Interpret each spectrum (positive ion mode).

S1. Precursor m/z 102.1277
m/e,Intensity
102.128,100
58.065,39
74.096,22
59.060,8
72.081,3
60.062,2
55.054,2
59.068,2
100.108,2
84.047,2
Neutral losses: C2H4 to 74.096. Best ion formula, uncertain: C6H16N+. The call may need more than this one scan. It comes off at 11.7 min.
Candidates for C6H15N [M+H]+, with the chance of each: Triethylamine, CCN(CC)CC: 0.52; something else: 0.48

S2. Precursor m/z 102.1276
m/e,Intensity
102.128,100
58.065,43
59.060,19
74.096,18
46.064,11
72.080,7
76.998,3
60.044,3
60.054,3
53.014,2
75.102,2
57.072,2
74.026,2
Neutral losses: C2H4 to 74.096, C4H8 to 46.064. [M+H]+ of C6H15N; best candidate, uncertain: Triethylamine, CCN(CC)CC. The call may need more than this one scan. It comes off at 11.7 min.
Candidates for C6H15N [M+H]+, with the chance of each: Triethylamine, CCN(CC)CC: 0.57; something else: 0.43

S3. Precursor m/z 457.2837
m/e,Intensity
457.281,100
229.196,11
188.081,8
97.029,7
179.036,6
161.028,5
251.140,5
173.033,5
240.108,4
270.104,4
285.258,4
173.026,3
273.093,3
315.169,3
Small ions: 97.029 C5H5O2+. It comes off at 11.8 min.

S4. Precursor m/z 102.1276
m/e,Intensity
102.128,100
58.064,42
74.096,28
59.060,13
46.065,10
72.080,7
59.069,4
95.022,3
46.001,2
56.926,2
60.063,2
Neutral losses: C2H4 to 74.096, C4H8 to 46.065. [M+H]+ of C6H15N, probably Triethylamine, CCN(CC)CC. Likely class: Organonitrogen compounds. It comes off at 11.8 min.
Candidates for C6H15N [M+H]+, with the chance of each: Triethylamine, CCN(CC)CC: 0.82; something else: 0.18

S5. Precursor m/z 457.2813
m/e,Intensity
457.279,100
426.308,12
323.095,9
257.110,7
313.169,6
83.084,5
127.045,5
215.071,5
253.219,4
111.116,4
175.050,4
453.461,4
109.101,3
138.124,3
Small ions: 111.116 C8H15+, 109.101 C8H13+. It comes off at 11.8 min.

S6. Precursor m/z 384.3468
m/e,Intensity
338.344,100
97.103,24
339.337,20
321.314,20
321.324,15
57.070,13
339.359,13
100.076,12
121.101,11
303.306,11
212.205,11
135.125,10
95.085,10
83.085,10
Composition C23H46NO3+; not identified further. It comes off at 11.8 min.

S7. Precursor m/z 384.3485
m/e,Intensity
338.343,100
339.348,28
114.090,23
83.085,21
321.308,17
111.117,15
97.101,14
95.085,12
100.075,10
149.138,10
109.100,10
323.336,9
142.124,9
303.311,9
Neutral losses: CH2O2 to 338.343. Best ion formula, uncertain: C23H46NO3+. It comes off at 11.8 min.

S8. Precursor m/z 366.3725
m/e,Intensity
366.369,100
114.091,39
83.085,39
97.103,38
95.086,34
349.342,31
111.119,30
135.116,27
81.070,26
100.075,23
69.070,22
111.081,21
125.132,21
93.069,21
A weak lead: FA 24:1 amide, C24H47NO, [M+H]+. It comes off at 11.8 min.

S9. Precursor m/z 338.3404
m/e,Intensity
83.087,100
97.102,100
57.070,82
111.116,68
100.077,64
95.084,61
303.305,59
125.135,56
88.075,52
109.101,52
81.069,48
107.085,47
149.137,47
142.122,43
Neutral losses: H2O + NH3 to 303.305. Small ions: 111.116 C8H15+, 109.101 C8H13+, 97.102 C7H13+, 81.069 C6H9+, 57.070 C4H9+. It comes off at 11.9 min.

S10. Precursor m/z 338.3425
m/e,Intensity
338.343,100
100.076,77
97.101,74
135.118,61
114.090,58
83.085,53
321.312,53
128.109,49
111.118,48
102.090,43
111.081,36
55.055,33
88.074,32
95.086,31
A weak lead: FA 22:1 amide, C22H43NO, [M+H]+. It comes off at 11.9 min.

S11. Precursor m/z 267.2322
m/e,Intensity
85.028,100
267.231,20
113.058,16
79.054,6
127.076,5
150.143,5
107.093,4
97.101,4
Composition C17H31O2+; not identified further. A better scan would help confirm this. It comes off at 11.9 min.
Candidates for C17H30O2 [M+H]+, with the chance of each: Hydroprene, CCOC(=O)C=C(C)C=CCC(C)CCCC(C)C: 0.29; tridecyl but-3-ynoate, C#CCC(=O)OCCCCCCCCCCCCC: 0.05; 5-hexyl-4-oxoundec-2-enal, CCCCCCC(CCCCCC)C(=O)C=CC=O: 0.03; something else: 0.63

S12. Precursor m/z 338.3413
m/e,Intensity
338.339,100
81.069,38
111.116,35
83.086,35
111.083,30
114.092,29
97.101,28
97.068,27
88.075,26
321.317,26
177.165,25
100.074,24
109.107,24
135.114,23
Neutral losses: NH3 to 321.317. Small ions: 114.092 C6H12NO+, 111.116 C8H15+, 97.101 C7H13+, 83.086 C6H11+, 81.069 C6H9+. Tentative formulas, best first: C22H44NO+ (57% of fragment height). Top candidate: [M+H]+ of C22H43NO. It comes off at 11.9 min.

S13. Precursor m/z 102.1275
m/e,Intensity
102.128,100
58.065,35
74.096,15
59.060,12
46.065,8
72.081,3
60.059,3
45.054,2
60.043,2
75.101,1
Neutral losses: C2H4 to 74.096, C4H8 to 46.065. [M+H]+ of C6H15N, probably Triethylamine, CCN(CC)CC. Likely class: Organonitrogen compounds. It comes off at 11.9 min.
Candidates for C6H15N [M+H]+, with the chance of each: Triethylamine, CCN(CC)CC: 0.82; something else: 0.18

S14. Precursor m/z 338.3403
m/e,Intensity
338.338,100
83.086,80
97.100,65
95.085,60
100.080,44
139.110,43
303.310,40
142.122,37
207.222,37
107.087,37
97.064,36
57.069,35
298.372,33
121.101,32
Small ions: 121.101 C9H13+, 97.100 C7H13+, 95.085 C7H11+, 83.086 C6H11+, 57.069 C4H9+. Tentative formulas, best first: C22H44NO+ (52% of fragment height). Top candidate: [M+H]+ of C22H43NO. It comes off at 11.9 min.

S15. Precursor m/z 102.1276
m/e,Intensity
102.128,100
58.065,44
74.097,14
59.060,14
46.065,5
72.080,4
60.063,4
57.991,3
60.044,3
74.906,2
Neutral losses: C2H4 to 74.097, C4H8 to 46.065. [M+H]+ of C6H15N; best candidate, uncertain: Triethylamine, CCN(CC)CC. The call may need more than this one scan. It comes off at 12.0 min.
Candidates for C6H15N [M+H]+, with the chance of each: Triethylamine, CCN(CC)CC: 0.57; something else: 0.43

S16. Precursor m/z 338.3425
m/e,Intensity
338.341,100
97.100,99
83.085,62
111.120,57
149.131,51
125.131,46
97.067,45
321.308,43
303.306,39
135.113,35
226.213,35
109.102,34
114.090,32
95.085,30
Neutral losses: H2O + NH3 to 303.306. Best ion formula, uncertain: C22H44NO+. Much of the strong signal is not assigned to this ion. It comes off at 12.0 min.

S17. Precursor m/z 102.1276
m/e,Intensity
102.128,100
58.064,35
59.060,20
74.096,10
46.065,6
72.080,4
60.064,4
Neutral losses: C2H4 to 74.096, C4H8 to 46.065. [M+H]+ of C6H15N; best candidate, uncertain: Triethylamine, CCN(CC)CC. The call may need more than this one scan. It comes off at 12.0 min.
Candidates for C6H15N [M+H]+, with the chance of each: Triethylamine, CCN(CC)CC: 0.57; something else: 0.43

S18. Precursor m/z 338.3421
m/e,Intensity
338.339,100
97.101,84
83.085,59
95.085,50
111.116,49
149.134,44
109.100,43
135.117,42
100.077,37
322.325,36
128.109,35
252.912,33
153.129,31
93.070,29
Small ions: 135.117 C10H15+, 111.116 C8H15+, 97.101 C7H13+, 95.085 C7H11+, 83.085 C6H11+. Tentative formulas, best first: C22H44NO+ (44% of fragment height). Top candidate: [M+H]+ of C22H43NO. It comes off at 12.0 min.

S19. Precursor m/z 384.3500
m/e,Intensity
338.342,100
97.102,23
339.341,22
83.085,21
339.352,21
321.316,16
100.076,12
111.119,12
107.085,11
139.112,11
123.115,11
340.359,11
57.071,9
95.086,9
Small ions: 139.112 C9H15O+, 107.085 C8H11+, 100.076 C5H10NO+, 95.086 C7H11+, 83.085 C6H11+. It comes off at 12.0 min.

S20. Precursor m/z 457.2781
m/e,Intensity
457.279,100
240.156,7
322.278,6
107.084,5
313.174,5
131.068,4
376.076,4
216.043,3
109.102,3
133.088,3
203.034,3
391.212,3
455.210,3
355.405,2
No confident match or formula. It comes off at 12.0 min.

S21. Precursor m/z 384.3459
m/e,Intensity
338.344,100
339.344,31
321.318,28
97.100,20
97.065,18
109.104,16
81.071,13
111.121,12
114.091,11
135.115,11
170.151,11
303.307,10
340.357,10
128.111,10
Neutral losses: CO2 to 340.357. Composition C23H46NO3+; not identified further. It comes off at 12.0 min.

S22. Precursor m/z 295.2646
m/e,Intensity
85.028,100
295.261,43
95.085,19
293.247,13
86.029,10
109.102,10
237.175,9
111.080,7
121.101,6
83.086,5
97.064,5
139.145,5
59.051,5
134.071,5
Small ions: 121.101 C9H13+, 95.085 C7H11+, 85.028 C4H5O2+, 83.086 C6H11+. It comes off at 12.0 min.

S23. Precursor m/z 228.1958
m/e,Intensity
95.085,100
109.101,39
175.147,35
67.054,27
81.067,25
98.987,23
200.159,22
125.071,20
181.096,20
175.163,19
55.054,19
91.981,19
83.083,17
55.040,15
Composition C13H26NO2+; not identified further. It comes off at 12.1 min.

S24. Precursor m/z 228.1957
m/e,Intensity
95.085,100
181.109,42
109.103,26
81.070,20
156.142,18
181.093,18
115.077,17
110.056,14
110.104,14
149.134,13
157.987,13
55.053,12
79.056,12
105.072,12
Composition C13H26NO2+; not identified further. It comes off at 12.1 min.

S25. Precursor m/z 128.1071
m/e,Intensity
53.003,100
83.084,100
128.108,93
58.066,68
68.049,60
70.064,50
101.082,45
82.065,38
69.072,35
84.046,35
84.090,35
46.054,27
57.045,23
Neutral losses: C2H6O to 82.065. Likely formula C7H13NO ([M+H]+, ion C7H14NO+). It comes off at 12.1 min.
Candidates for C7H13NO [M+H]+, with the chance of each: Cyclohexanecarboxamide, NC(=O)C1CCCCC1: 0.32; N-Cyclohexylformamide, O=CNC1CCCCC1: 0.12; N-(4-methylpent-1-en-3-yl)formamide, C=CC(NC=O)C(C)C: 0.04; something else: 0.52

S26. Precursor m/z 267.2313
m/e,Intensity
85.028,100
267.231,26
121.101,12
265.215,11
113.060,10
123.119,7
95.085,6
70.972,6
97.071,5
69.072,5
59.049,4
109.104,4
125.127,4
Likely formula C17H30O2 ([M+H]+, ion C17H31O2+). It comes off at 12.1 min.
Candidates for C17H30O2 [M+H]+, with the chance of each: CCCCCCCCCCCC1CC(=O)C=C(C)O1 (in silico): 0.16; something else: 0.84

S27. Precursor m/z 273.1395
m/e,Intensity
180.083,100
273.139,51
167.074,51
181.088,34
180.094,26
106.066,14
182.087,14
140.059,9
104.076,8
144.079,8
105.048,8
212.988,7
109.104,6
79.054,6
Best ion formula, uncertain: C19H17N2+. A better scan would help confirm this. It comes off at 12.1 min.

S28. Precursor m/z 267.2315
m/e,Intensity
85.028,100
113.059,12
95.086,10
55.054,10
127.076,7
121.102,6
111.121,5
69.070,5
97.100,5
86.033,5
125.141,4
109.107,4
Likely formula C17H30O2 ([M+H]+, ion C17H31O2+). It comes off at 12.1 min.
Candidates for C17H30O2 [M+H]+, with the chance of each: CCCCCCCCCCCC1CC(=O)C=C(C)O1 (in silico): 0.16; something else: 0.84

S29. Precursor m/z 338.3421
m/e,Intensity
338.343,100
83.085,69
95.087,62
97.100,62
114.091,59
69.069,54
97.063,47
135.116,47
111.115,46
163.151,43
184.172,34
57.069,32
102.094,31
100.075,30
Composition C22H44NO+; not identified further. Possibly formed in the source. It comes off at 12.1 min.

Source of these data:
Organism or sample type: Dictyotales
Instrument: UHPLC-ESI-MS qTof
Preparation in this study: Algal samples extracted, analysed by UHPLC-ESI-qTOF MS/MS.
Title: Dictyotales metabolomes and phylogeny project
